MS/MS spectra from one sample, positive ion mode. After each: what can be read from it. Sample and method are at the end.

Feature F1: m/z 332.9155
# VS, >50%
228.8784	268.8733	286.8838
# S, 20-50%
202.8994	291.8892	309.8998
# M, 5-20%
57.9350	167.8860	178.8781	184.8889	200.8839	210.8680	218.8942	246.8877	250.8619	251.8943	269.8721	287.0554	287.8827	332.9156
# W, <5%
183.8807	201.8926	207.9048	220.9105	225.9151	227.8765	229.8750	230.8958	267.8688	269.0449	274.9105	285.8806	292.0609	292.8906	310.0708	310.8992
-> Likely inorganic or metal-containing ion. (p = 0.80). RT = 12.1 min

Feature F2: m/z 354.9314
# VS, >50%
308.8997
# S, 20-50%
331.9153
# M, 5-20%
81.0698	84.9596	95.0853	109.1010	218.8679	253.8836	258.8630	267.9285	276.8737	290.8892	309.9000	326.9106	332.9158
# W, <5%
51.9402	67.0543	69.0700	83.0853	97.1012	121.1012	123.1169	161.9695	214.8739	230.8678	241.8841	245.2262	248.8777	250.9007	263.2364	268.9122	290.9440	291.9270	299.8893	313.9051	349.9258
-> Likely inorganic or metal-containing ion. (p = 0.80). RT = 12.2 min

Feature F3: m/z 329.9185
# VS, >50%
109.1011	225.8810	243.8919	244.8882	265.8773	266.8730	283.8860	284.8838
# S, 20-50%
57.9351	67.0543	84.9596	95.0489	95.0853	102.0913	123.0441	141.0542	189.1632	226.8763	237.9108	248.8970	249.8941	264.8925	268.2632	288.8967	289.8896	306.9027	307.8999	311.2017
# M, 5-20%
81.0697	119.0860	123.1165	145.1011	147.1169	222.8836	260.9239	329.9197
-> Likely inorganic or metal-containing ion. (p = 0.80). RT = 12.2 min

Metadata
MS platform: Q Exactive
Method: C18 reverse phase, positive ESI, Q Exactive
Run type: blank
Study: Chemical and Genetic Fungal Diversity
Accession: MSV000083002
